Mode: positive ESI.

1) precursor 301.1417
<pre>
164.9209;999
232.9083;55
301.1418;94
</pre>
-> Ion formula C16H22NaO4+; adduct and structure open. Another ion of the same compound would help confirm this. Much of the strong signal is not assigned to this ion. The spectrum may be mixed. tR 432 s. Energy setting: 27.5.

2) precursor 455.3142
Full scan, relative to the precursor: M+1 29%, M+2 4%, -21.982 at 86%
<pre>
57.0707;157 "C4H9+"
69.0706;41 "C5H9+"
71.0862;70 "C5H11+"
80.9485;94
81.0705;45 "C6H9+"
83.0498;50 "C5H7O+"
83.0863;45 "C6H11+"
85.1018;435 "C6H13+"
89.0604;38
90.9771;78
95.0860;107 "C7H11+"
96.9632;88
97.1016;84 "C7H13+"
107.9674;131
109.1017;53 "C8H13+"
113.0966;245 "C7H13O+"
120.9873;57
125.0964;53 "C8H13O+"
131.1068;106 "C7H15O2+"
135.0032;32
143.0703;72 "C7H11O3+"
159.0767;73
164.9206;97
216.9232;38
306.8507;32
399.2886;64 "C24H40NaO3+ (C3H4O lost)"
414.2693;49
455.3126;999 "precursor"
</pre>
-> Ion C27H44NaO4+, likely [M+Na]+ of C27H44O4; structure open. This scan alone may not settle the call. tR 432 s. Energy setting: 27.5.
Structure candidates for C27H44O4 [M+Na]+, most likely first: 2-O-decyl 1-O-nonyl benzene-1,2-dicarboxylate, CCCCCCCCCCOC(=O)c1ccccc1C(=O)OCCCCCCCCC: 0.11 | CC(C)CCCCCCCOC(=O)c1ccccc1C(=O)OCCCCCCC(C)C: 0.05 | 2-O-(8-methylnonyl) 1-O-nonyl benzene-1,2-dicarboxylate, CCCCCCCCCOC(=O)c1ccccc1C(=O)OCCCCCCCC(C)C: 0.03 | not listed: 0.81

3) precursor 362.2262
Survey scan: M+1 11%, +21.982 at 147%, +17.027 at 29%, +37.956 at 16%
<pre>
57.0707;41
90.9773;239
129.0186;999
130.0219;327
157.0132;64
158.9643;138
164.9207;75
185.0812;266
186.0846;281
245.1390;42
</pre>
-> [M+H]+ of C18H32O7, probably Tributyl citrate, CCCCOC(=O)CC(O)(CC(=O)OCCCC)C(=O)OCCCC. The selected precursor is its M+1 isotope peak. tR 434 s. Energy setting: 27.5.

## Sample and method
Species: Homo sapiens
Mass spectrometer: Thermo Q Exactive Orbitrap
Study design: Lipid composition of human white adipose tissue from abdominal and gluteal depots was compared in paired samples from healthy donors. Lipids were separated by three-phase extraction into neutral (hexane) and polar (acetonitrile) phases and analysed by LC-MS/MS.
Extract: acetonitrile phase (polar lipids)
Clinical group: healthy
Material: adipose tissue
Run details: sample source: Abdominal WAT; chromatography: Reversed phase; Thermo Accucore C18 (150 x 2.1mm,2.6um)
Project: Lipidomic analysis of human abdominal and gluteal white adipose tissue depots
